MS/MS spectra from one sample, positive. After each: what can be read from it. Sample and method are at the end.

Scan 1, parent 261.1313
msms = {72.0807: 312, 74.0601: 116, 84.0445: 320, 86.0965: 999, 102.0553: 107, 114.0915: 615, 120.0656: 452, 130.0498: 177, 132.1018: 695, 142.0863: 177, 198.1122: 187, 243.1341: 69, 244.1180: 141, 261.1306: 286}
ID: By mass alone: 142.0863 C7H12NO2+, 114.0915 C6H12NO+, 102.0553 C4H8NO2+, 86.0965 C5H12N+, 84.0445 C4H6NO+, 74.0601 C3H8NO+, 72.0807 C4H10N+. Often a marker: 86.0965 (leucine or isoleucine immonium), 84.0445 (glutamate or glutamine fragment); isomers are possible. It comes off at 2.8 min.

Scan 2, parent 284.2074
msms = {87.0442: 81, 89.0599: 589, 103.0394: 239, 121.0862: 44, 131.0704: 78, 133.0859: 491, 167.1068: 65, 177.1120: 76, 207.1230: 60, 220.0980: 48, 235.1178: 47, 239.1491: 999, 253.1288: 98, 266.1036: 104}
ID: Tentatively 3,6,9,12,15-Pentaoxaheptadecan-1-ol, CCOCCOCCOCCOCCOCCO (C12H26O6, [M+NH4]+). Class: Organooxygen compounds. Confidence 0.51. It comes off at 2.8 min.
Candidates for C12H26O6 [M+NH4]+, with the chance of each: 3,6,9,12,15-Pentaoxaheptadecan-1-ol, CCOCCOCCOCCOCCOCCO, p=51%; something else, p=49%
Peak formulas, by exact mass: 239.1491: C10H23O6+; 207.1230: C9H19O5+; 167.1068: C10H15O2+; 133.0859: C6H13O3+; 131.0704: C6H11O3+; 121.0862: C5H13O3+; 103.0394: C4H7O3+; 89.0599: C4H9O2+; 87.0442: C4H7O2+

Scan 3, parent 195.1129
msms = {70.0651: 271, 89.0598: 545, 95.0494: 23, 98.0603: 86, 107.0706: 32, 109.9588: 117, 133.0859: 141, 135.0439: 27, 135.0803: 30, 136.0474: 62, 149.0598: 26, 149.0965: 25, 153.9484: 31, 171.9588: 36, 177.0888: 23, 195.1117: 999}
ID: C10H15N2O2+; most likely C10H14N2O2 as [M+H]+. No structure assigned. Class: Carboxylic acids and derivatives. Confidence 0.78. It comes off at 2.8 min.
Candidates for C10H14N2O2 [M+H]+, with the chance of each: O=C1C2CCCN2C(=O)C2CCCN12, p=37%; C=CCC1NC(=O)C2CCCN2C1=O, p=5%; something else, p=58%
Peak formulas, by exact mass: 195.1117: precursor; 149.0598: C9H9O2+; 135.0803: C9H11O+; 135.0439: C8H7O2+; 98.0603: C5H8NO+; 95.0494: C6H7O+; 70.0651: C4H8N+

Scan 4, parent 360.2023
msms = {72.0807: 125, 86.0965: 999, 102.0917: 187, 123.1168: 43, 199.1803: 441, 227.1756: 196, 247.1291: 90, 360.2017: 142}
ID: C17H30NO7+; most likely C17H29NO7 as [M+H]+. No structure assigned. This scan alone may not settle the call. Confidence 0.80. It comes off at 2.8 min.
Peak formulas, by exact mass: 360.2017: precursor; 123.1168: C9H15+; 102.0917: C5H12NO+; 86.0965: C5H12N+; 72.0807: C4H10N+

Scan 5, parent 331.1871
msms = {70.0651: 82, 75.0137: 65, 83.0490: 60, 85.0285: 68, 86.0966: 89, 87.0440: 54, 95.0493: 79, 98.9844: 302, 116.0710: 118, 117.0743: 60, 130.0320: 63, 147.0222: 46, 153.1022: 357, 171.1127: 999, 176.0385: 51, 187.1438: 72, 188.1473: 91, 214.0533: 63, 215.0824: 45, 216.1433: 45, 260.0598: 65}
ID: By mass alone: 153.1022 C8H13N2O+, 116.0710 C5H10NO2+, 95.0493 C6H7O+, 87.0440 C4H7O2+, 86.0966 C5H12N+, 85.0285 C4H5O2+, 70.0651 C4H8N+. It comes off at 2.8 min.

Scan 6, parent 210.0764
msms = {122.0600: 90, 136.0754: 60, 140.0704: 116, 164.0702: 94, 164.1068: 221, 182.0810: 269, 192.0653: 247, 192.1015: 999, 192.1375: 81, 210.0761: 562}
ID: Ion formula C10H12NO4+; adduct and structure open. It comes off at 2.8 min.

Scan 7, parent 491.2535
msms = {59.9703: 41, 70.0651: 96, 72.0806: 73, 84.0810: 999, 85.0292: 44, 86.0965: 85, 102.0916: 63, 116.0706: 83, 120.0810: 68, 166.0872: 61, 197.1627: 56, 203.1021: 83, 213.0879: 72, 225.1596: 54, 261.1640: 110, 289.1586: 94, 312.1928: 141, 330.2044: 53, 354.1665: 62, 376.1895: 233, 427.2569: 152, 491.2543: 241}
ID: By mass alone: 120.0810 C8H10N+, 116.0706 C5H10NO2+, 102.0916 C5H12NO+, 86.0965 C5H12N+, 84.0810 C5H10N+, 72.0806 C4H10N+, 70.0651 C4H8N+. Often a marker: 84.0810 (lysine or pipecolate immonium); isomers are possible. It comes off at 2.9 min.

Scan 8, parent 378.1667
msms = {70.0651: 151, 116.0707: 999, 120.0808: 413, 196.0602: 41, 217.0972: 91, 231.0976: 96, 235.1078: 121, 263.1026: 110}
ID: [M+H]+ of C18H23N3O6; a weak lead is Phe-Asp-Pro, NC(Cc1ccccc1)C(=O)NC(CC(=O)O)C(=O)N1CCCC1C(=O)O or something close to it. Class: Carboxylic acids and derivatives. Confidence 0.52. It comes off at 2.9 min.
Candidates for C18H23N3O6 [M+H]+, with the chance of each: Asp-Phe-Pro, NC(CC(=O)O)C(=O)NC(Cc1ccccc1)C(=O)N1CCCC1C(=O)O, p=30%; Phe-Asp-Pro, NC(Cc1ccccc1)C(=O)NC(CC(=O)O)C(=O)N1CCCC1C(=O)O, p=13%; something else, p=57%
Peak formulas, by exact mass: 263.1026: C13H15N2O4+; 235.1078: C12H15N2O3+; 231.0976: C9H15N2O5+; 217.0972: C12H13N2O2+; 196.0602: C9H10NO4+; 120.0808: C8H10N+; 116.0707: C5H10NO2+; 70.0651: C4H8N+

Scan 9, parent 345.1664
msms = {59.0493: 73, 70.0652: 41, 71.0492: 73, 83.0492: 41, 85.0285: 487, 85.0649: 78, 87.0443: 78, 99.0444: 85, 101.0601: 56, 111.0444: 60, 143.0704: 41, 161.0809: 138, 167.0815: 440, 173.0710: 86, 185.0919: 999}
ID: Ranked ion formulas (unconfirmed): C15H25N2O7+, score 0.65. Top candidate: [M+H]+ of C15H24N2O7. Under C15H25N2O7+: assigned ions: 185.0919 C8H13N2O3+, 173.0710 C10H9N2O+, 167.0815 C8H11N2O2+, 161.0809 C7H13O4+, 143.0704 C7H11O3+, 111.0444 C6H7O2+, 101.0601 C5H9O2+, 99.0444 C5H7O2+, 87.0443 C4H7O2+, 85.0649 C5H9O+, 85.0285 C4H5O2+, 83.0492 C5H7O+, 71.0492 C4H7O+, 70.0652 C4H8N+, 59.0493 C3H7O+. It comes off at 2.9 min.

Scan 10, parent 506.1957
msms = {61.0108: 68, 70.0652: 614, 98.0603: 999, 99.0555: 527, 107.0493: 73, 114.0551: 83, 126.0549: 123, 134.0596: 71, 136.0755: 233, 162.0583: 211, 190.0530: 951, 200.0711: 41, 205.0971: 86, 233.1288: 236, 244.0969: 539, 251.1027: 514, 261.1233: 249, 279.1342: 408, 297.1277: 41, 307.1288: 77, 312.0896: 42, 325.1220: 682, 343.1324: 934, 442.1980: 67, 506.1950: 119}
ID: By mass alone: 126.0549 C6H8NO2+, 114.0551 C5H8NO2+, 107.0493 C7H7O+, 99.0555 C4H7N2O+, 98.0603 C5H8NO+, 70.0652 C4H8N+. Often a marker: 70.0652 (proline immonium); isomers are possible. Ranked ion formulas (unconfirmed): C24H32N3O7S+, score 0.10. It comes off at 2.9 min.

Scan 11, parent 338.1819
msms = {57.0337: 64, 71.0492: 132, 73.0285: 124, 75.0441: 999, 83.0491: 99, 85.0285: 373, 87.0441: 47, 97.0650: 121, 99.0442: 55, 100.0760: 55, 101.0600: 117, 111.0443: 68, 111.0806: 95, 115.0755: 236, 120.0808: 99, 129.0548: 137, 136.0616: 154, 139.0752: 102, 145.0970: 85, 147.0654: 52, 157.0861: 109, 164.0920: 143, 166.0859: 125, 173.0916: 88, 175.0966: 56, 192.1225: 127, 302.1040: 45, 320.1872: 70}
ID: Tentative composition C14H28NO8+. This ion alone may not settle the call. Confidence 0.62. It comes off at 2.9 min.
Peak formulas, by exact mass: 192.1225: C8H18NO4+; 175.0966: C8H15O4+; 166.0859: C9H12NO2+; 164.0920: C6H14NO4+; 157.0861: C8H13O3+; 147.0654: C6H11O4+; 139.0752: C8H11O2+; 129.0548: C6H9O3+; 120.0808: C8H10N+; 115.0755: C6H11O2+; 111.0806: C7H11O+; 111.0443: C6H7O2+; 101.0600: C5H9O2+; 100.0760: C5H10NO+; 99.0442: C5H7O2+; 97.0650: C6H9O+; 87.0441: C4H7O2+; 85.0285: C4H5O2+; 83.0491: C5H7O+; 75.0441: C3H7O2+; 73.0285: C3H5O2+; 71.0492: C4H7O+; 57.0337: C3H5O+

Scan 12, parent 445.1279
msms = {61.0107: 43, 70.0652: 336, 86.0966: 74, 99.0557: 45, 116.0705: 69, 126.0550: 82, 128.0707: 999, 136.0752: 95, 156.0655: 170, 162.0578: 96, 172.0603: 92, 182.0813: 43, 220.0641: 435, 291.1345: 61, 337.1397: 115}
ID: Ranked ion formulas (unconfirmed): C18H25N2O9S+, score 0.53. Top candidate: [M+H]+ of C18H24N2O9S. Under C18H25N2O9S+: main product ions: 337.1397 C16H21N2O6+, 291.1345 C15H19N2O4+, 220.0641 C8H14NO4S+, 182.0813 C9H12NO3+, 172.0603 C7H10NO4+, 162.0578 C6H12NO2S+, 156.0655 C7H10NO3+, 136.0752 C8H10NO+, 128.0707 C6H10NO2+, 126.0550 C6H8NO2+, 116.0705 C5H10NO2+, 99.0557 C4H7N2O+, 86.0966 C5H12N+, 70.0652 C4H8N+, 61.0107 C2H5S+. It comes off at 2.9 min.

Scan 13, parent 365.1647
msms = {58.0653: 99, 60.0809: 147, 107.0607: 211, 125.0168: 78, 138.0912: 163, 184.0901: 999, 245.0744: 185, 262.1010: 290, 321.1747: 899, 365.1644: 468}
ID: Losses from the precursor: CO2 to 321.1747. By mass alone: 107.0607 C6H7N2+, 60.0809 C3H10N+, 58.0653 C3H8N+. Ranked ion formulas (unconfirmed): C17H25N4O3S+, score 0.29. It comes off at 2.9 min.

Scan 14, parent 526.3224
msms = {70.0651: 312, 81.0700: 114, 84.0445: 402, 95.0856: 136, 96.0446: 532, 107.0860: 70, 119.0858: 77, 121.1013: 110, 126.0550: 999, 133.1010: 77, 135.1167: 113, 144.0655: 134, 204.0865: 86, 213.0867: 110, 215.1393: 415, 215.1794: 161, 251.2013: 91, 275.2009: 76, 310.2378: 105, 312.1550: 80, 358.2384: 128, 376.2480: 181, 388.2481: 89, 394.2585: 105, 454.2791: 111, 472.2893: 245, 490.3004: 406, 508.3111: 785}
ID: Tentative composition C24H48NO11+. Confidence 0.65. It comes off at 3.0 min.
Peak formulas, by exact mass: 508.3111: C24H46NO10+; 490.3004: C24H44NO9+; 472.2893: C24H42NO8+; 454.2791: C24H40NO7+; 394.2585: C22H36NO5+; 376.2480: C22H34NO4+; 275.2009: C18H27O2+; 251.2013: C16H27O2+; 215.1794: C16H23+; 204.0865: C8H14NO5+; 144.0655: C6H10NO3+; 135.1167: C10H15+; 133.1010: C10H13+; 126.0550: C6H8NO2+; 121.1013: C9H13+; 119.0858: C9H11+; 107.0860: C8H11+; 96.0446: C5H6NO+; 95.0856: C7H11+; 84.0445: C4H6NO+; 81.0700: C6H9+; 70.0651: C4H8N+

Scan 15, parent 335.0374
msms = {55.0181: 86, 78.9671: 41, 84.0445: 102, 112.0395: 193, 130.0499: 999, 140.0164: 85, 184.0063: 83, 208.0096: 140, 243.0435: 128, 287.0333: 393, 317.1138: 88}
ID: C11H15N2O6S2+; most likely C11H14N2O6S2 as [M+H]+. No structure assigned. Confidence 0.76. It comes off at 3.1 min.
Peak formulas, by exact mass: 287.0333: C10H11N2O6S+; 243.0435: C9H11N2O4S+; 208.0096: C6H10NO3S2+; 184.0063: C7H6NO3S+; 140.0164: C6H6NOS+; 130.0499: C5H8NO3+; 112.0395: C5H6NO2+; 84.0445: C4H6NO+; 78.9671: CH3S2+; 55.0181: C3H3O+

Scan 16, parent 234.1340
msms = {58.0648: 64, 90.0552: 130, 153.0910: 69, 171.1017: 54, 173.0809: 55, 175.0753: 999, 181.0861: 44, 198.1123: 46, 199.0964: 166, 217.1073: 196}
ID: C10H20NO5+; most likely C10H16O5 as [M+NH4]+. No structure assigned. It comes off at 3.1 min.

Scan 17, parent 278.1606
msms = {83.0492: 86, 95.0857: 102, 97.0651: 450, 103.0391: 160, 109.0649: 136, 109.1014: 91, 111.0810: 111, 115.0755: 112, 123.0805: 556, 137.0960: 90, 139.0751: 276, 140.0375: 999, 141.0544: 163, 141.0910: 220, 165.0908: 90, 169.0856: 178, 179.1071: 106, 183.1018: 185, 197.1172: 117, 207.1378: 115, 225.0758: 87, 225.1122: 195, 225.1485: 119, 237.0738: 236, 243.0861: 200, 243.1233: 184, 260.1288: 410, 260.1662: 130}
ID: C12H24NO6+; most likely C12H20O6 as [M+NH4]+. No structure assigned. Confidence 0.78. It comes off at 3.1 min.
Peak formulas, by exact mass: 243.1233: C12H19O5+; 225.1122: C12H17O4+; 197.1172: C11H17O3+; 183.1018: C10H15O3+; 179.1071: C11H15O2+; 169.0856: C9H13O3+; 165.0908: C10H13O2+; 141.0910: C8H13O2+; 141.0544: C7H9O3+; 139.0751: C8H11O2+; 137.0960: C9H13O+; 123.0805: C8H11O+; 115.0755: C6H11O2+; 111.0810: C7H11O+; 109.1014: C8H13+; 109.0649: C7H9O+; 103.0391: C4H7O3+; 97.0651: C6H9O+; 95.0857: C7H11+; 83.0492: C5H7O+

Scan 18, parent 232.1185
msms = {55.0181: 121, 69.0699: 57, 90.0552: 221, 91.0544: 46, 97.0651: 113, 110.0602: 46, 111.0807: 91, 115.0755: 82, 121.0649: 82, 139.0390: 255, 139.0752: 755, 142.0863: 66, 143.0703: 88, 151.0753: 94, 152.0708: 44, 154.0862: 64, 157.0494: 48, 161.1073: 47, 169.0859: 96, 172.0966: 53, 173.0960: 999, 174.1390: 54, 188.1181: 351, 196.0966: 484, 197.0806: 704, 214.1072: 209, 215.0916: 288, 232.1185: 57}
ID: Tentative composition C10H18NO5+. Confidence 0.78. It comes off at 3.1 min.
Peak formulas, by exact mass: 232.1185: precursor; 215.0916: C10H15O5+; 214.1072: C10H16NO4+; 197.0806: C10H13O4+; 196.0966: C10H14NO3+; 172.0966: C8H14NO3+; 169.0859: C9H13O3+; 157.0494: C7H9O4+; 154.0862: C8H12NO2+; 152.0708: C8H10NO2+; 151.0753: C9H11O2+; 143.0703: C7H11O3+; 142.0863: C7H12NO2+; 139.0752: C8H11O2+; 139.0390: C7H7O3+; 121.0649: C8H9O+; 115.0755: C6H11O2+; 111.0807: C7H11O+; 110.0602: C6H8NO+; 97.0651: C6H9O+; 91.0544: C7H7+; 90.0552: C3H8NO2+; 69.0699: C5H9+; 55.0181: C3H3O+

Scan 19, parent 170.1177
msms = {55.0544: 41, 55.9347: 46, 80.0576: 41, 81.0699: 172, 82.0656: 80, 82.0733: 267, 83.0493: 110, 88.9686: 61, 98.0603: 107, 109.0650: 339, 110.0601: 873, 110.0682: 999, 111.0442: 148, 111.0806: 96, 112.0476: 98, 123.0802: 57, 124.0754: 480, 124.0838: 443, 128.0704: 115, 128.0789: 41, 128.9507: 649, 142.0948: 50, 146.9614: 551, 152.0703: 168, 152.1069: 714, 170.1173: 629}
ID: Tentative composition C9H16NO2+. It comes off at 3.1 min.

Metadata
Study organism: Cyanobacteria
Acquired on: Q Exactive
Study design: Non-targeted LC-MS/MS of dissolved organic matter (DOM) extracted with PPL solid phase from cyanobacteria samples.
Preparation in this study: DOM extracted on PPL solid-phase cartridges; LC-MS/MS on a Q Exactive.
Extract: PPL solid phase extraction
Material: dissolved organic matter PPL extract
Project: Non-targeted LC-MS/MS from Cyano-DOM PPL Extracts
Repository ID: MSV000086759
